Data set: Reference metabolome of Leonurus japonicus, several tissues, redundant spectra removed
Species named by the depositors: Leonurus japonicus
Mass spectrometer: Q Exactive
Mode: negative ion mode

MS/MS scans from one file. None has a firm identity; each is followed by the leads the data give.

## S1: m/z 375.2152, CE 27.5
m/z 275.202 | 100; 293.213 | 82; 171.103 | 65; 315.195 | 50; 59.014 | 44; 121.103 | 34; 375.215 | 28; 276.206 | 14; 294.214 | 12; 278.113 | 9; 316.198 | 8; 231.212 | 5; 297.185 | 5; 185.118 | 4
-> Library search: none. No formula scored well. Precursor loses C2H4O2 to 315.195. By mass alone: 171.103 C9H15O3-, 121.103 C9H13-, 59.014 C2H3O2-.

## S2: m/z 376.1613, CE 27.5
m/z 85.030 | 100 [C4H5O2-]; 59.014 | 70 [C2H3O2-]; 171.103 | 42 [C9H15O3-]; 334.159 | 33; 179.035 | 22 [C9H7O4-]; 71.014 | 19 [C3H3O2-]; 191.019 | 18 [C6H7O7-]; 150.032 | 16 [C8H6O3-•]; 135.045 | 15 [C8H7O2-]; 101.024 | 14 [C4H5O3-]; 113.024 | 14 [C5H5O3-]; 57.034 | 12 [C3H5O-]; 257.130 | 11; 89.025 | 11 [C3H5O3-]; 86.033 | 10; 172.106 | 10; 147.030 | 9 [C5H7O5-]; 129.020 | 9 [C5H5O4-]; 161.025 | 8 [C9H5O3-]; 73.030 | 7 [C3H5O2-]; 133.030 | 7 [C8H5O2-]; 333.156 | 6 [C15H25O8- (HNCO lost)]; 87.009 | 5 [C3H3O3-]; 316.148 | 5; 192.023 | 4; 131.034 | 4 [C5H7O4-]
-> Tentative composition C16H26NO9-.

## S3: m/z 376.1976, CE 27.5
m/z 211.134 | 100 [C12H19O3-]; 305.140 | 72 [C17H21O5- (H9NO3 lost)]; 59.014 | 68 [C2H3O2-]; 83.050 | 35 [C5H7O-]; 272.106 | 29 [C16H16O4-•]; 287.128 | 24 [C17H19O4- (H11NO4 lost)]; 315.161 | 18; 71.014 | 15 [C3H3O2-]; 271.134 | 13; 247.134 | 12 [C15H19O3-]; 254.095 | 12; 71.050 | 10 [C4H7O-]; 316.164 | 9; 85.030 | 8 [C4H5O2-]; 359.150 | 8; 299.164 | 7; 135.045 | 7 [C8H7O2-]; 317.175 | 6; 285.113 | 6; 115.004 | 6 [C4H3O4-]; 259.135 | 6 [C16H19O3-]; 125.025 | 5 [C6H5O3-]; 217.086 | 5; 127.040 | 5 [C6H7O3-]; 193.088 | 5 [C11H13O3-]; 183.139 | 4 [C11H19O2-]; 83.014 | 4 [C4H3O2-]; 97.066 | 4 [C6H9O-]; 57.035 | 4 [C3H5O-]
-> Tentative composition C17H30NO8-.

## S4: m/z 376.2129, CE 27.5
m/z 59.014 | 100 [C2H3O2-]; 119.998 | 20; 249.772 | 19
-> C21H30NO5-; most likely C21H31NO5 as [M-H]-. No structure assigned.
Possible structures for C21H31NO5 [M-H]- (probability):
- 0.25 CC(=O)OC1CC2(C)C(CCC2N(O)O)C2CCC3=CC(=O)CCC3(C)C12
- 0.04 CC(=O)OC1CCC2(C)C(=CC(O)C3C2C(=NO)CC2(C)C(O)CCC32)C1
- 0.03 CC(=O)OC1CC2(C)C(CCC2N(O)O)C2CC=C3CC(=O)CCC3(C)C12
- 0.68 something else

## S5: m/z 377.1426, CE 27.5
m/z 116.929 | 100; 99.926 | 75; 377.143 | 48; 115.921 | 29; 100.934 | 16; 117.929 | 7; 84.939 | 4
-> Likely iron adduct ion: FeC16H32NO3Cl-.

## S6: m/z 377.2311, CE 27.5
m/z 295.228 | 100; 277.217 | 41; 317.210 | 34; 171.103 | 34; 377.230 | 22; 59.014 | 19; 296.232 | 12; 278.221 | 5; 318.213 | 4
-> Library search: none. No formula scored well. Precursor loses C2H4O2 to 317.210. By mass alone: 171.103 C9H15O3-, 59.014 C2H3O2-.

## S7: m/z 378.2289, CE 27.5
m/z 261.149 | 100 [C16H21O3-]; 83.050 | 86 [C5H7O-]; 317.175 | 79; 151.077 | 78 [C9H11O2-]; 69.035 | 64 [C4H5O-]; 361.165 | 62; 113.025 | 50 [C5H5O3-]; 299.166 | 31 [C19H23O3- (C2H9NO2 lost)]; 127.040 | 29 [C6H7O3-]; 288.137 | 25 [C17H20O4-•]; 273.150 | 22 [C17H21O3-]; 235.134 | 21 [C14H19O3-]; 65.040 | 19 [C5H5-]; 59.014 | 18 [C2H3O2-]; 302.153 | 17 [C18H22O4-•]; 258.127 | 15 [C16H18O3-•]; 61.988 | 15; 259.133 | 14; 95.050 | 12 [C6H7O-]; 123.082 | 11 [C8H11O-]; 231.102 | 10 [C14H15O3-]; 165.092 | 9 [C10H13O2-]; 343.155 | 9; 201.093 | 9; 109.029 | 8 [C6H5O2-]; 352.939 | 8; 333.677 | 8; 159.964 | 7; 96.976 | 7; 81.005 | 7
-> Tentative composition C21H32NO5-.

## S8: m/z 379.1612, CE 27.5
m/z 59.014 | 100 [C2H3O2-]; 89.025 | 77 [C3H5O3-]; 71.014 | 61 [C3H3O2-]; 119.035 | 33 [C4H7O4-]; 101.025 | 31 [C4H5O3-]; 179.056 | 31 [C6H11O6-]; 379.161 | 25 [precursor]; 113.025 | 22 [C5H5O3-]; 85.030 | 11 [C4H5O2-]; 146.083 | 10; 161.045 | 7 [C6H9O5-]; 143.035 | 7 [C6H7O4-]; 217.108 | 6 [C10H17O5-]; 139.077 | 5 [C8H11O2-]; 131.035 | 4 [C5H7O4-]
-> [M-H]- of C16H28O10; a weak lead is 3-Methyl-3-butenyl apiosyl-(1->6)-glucoside, C=C(C)CCOC1OC(COC2OCC(O)(CO)C2O)C(O)C(O)C1O or something close to it.

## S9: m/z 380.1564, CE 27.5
m/z 61.988 | 100; 380.156 | 24 [precursor]; 59.014 | 23 [C2H3O2-]; 217.004 | 12; 345.109 | 11; 118.981 | 11; 211.247 | 10; 71.014 | 9 [C3H3O2-]; 87.974 | 9
-> Tentative composition C15H26NO10-.

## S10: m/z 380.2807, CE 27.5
m/z 59.014 | 100 [C2H3O2-]; 69.149 | 12
-> C22H38NO4-; most likely C22H39NO4 as [M-H]-. No structure assigned.

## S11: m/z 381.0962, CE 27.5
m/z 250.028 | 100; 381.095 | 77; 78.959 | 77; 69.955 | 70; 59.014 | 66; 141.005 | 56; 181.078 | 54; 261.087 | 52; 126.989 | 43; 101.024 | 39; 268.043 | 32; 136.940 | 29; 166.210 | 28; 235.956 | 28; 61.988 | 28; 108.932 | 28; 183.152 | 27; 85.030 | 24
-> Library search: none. No formula scored well. By mass alone: 101.024 C4H5O3-, 85.030 C4H5O2-, 59.014 C2H3O2-.

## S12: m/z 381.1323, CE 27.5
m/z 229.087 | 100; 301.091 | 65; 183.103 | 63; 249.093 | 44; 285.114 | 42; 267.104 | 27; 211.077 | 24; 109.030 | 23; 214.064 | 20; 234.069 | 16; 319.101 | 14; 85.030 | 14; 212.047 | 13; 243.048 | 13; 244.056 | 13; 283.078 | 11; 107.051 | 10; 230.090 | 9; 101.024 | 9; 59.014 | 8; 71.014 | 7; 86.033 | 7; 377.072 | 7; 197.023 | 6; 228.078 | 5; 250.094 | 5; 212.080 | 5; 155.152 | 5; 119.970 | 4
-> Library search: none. No formula scored well. By mass alone: 109.030 C6H5O2-, 107.051 C7H7O-, 101.024 C4H5O3-, 85.030 C4H5O2-, 71.014 C3H3O2-, 59.014 C2H3O2-.

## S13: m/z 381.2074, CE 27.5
m/z 381.207 | 100 [precursor]; 134.038 | 55 [C8H6O2-•]; 137.025 | 27 [C7H5O3-]; 159.085 | 20; 133.030 | 17 [C8H5O2-]; 178.027 | 17 [C9H6O4-•]; 139.040 | 8 [C7H7O3-]; 91.022 | 7; 93.001 | 5; 74.991 | 5; 163.114 | 5 [C11H15O-]; 161.024 | 3 [C9H5O3-]; 161.065 | 3; 337.219 | 3 [C23H29O2- (CO2 lost)]; 121.029 | 3 [C7H5O2-]; 135.044 | 2
-> Tentative composition C24H29O4-.
Possible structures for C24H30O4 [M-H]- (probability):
- 0.18 C=C1CC23CC(OC(=O)C=Cc4ccc(O)c(O)c4)C1C2(C)CCCC3(C)C
- 0.07 CC12CC34CC1C2C3(C)CCC(OC(=O)C=Cc1ccc(O)c(O)c1)C4(C)C
- 0.05 C=C1CCC2CC1C(C)(C)CC(OC(=O)C=Cc1ccc(O)c(O)c1)C=C2C
- 0.05 C=C1CCCC1(C)C1(C)CC=C(C)C(OC(=O)C=Cc2ccc(O)c(O)c2)C1
- 0.04 C=C1C(OC(=O)C=Cc2ccc(O)c(O)c2)CC23CC1C(C)(C)C2CCC3C
- 0.61 something else

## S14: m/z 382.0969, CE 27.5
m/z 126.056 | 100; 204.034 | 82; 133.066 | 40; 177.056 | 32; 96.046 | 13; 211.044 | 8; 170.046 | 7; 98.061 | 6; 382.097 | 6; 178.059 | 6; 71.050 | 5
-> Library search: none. Formula candidates: C17H20NO7S- (score 0.53, explains 91%). If right, neutral C17H21NO7S, [M-H]-. If C17H20NO7S-: fragment formulas: 211.044 C10H11O3S-, 204.034 C7H10NO4S-, 177.056 C10H9O3-, 170.046 C7H8NO4-, 133.066 C9H9O-, 126.056 C6H8NO2-, 98.061 C5H8NO-, 96.046 C5H6NO-, 71.050 C4H7O-.

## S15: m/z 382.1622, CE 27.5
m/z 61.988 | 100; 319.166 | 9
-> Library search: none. Formula candidates: C17H24N3O7- (score 0.88, explains 96%).

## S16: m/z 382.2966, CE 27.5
m/z 59.014 | 100 [C2H3O2-]; 171.046 | 8; 350.065 | 5; 322.071 | 5; 302.342 | 4
-> C22H40NO4-; most likely C22H41NO4 as [M-H]-. No structure assigned.
